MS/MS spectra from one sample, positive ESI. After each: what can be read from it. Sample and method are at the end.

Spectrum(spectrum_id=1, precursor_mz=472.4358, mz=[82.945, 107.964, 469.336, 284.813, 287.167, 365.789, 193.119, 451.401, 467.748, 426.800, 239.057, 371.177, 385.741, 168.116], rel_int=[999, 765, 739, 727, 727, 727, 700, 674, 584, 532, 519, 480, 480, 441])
Tentative composition C28H58NO4+. Another ion of the same compound would help confirm this. Some main peaks are unassigned, so the spectrum may be mixed. Retention time: 576 s.

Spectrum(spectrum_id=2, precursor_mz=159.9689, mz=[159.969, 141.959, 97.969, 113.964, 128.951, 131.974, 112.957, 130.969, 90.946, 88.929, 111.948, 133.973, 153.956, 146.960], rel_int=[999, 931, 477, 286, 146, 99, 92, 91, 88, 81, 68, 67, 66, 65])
Likely inorganic or metal-containing ion. Retention time: 601 s.

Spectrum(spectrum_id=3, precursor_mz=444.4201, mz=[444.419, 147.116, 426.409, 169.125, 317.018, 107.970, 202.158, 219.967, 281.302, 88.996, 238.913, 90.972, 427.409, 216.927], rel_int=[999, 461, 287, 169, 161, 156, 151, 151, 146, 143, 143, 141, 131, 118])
Tentative composition C30H54NO+. Retention time: 580 s.

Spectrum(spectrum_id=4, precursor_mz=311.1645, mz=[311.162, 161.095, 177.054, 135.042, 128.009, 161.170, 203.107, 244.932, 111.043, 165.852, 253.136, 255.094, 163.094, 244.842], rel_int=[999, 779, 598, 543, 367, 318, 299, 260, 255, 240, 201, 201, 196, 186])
[M+H]+ of C20H22O3; best candidate, uncertain: Avobenzone, COc1ccc(C(=O)CC(=O)c2ccc(C(C)(C)C)cc2)cc1. Retention time: 545 s.

Spectrum(spectrum_id=5, precursor_mz=444.4049, mz=[203.128, 185.117, 315.252, 139.112, 427.377, 316.256, 204.131, 428.384, 121.104, 242.852, 167.105, 315.294, 149.101, 216.920], rel_int=[999, 844, 348, 280, 237, 221, 208, 142, 112, 87, 78, 74, 61, 60], label=["C10H19O4+", "C10H17O3+", "C18H35O4+ (loss of C8H19N)", "C9H15O+", "C26H51O4+ (loss of NH3)", "", "", "", "", "", "C10H15O2+", "", "", ""])
Tentative composition C26H54NO4+. Class: Fatty Acyls. Retention time: 576 s.
Chance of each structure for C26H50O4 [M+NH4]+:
Dioctyl sebacate, CCCCCCCCOC(=O)CCCCCCCCC(=O)OCCCCCCCC 0.07
bis (2ethylhexyl) sebacate, CCCCC(CC)COC(=O)CCCCCCCCC(=O)OCC(CC)CCCC 0.06
dioctan-2-yl decanedioate, CCCCCCC(C)OC(=O)CCCCCCCCC(=O)OC(C)CCCCCC 0.03
other 0.84

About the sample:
Source given for the study: Homo sapiens
Acquired on: maXis
Preparation in this study: Products extracted in 50:50 ethanol/water, dried, resuspended with internal standards (fluconazole, amitriptyline); UPLC C18 column, maXis Q-TOF, positive ESI, data-dependent MS/MS, m/z 80-2000.
Sample: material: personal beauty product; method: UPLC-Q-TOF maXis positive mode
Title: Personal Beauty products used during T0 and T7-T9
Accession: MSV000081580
